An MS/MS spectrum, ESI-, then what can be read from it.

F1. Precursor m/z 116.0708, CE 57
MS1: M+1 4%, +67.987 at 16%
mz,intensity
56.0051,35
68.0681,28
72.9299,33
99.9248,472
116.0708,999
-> The ion is C5H10NO2-. A better scan would help confirm this. Elutes at 1.4 min.

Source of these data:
Acquired on: Thermo Q Exactive HF hybrid Orbitrap
Sample: run type: pooled QC; material: Media; sample source: bacterial growth media; factor: Pool
Study: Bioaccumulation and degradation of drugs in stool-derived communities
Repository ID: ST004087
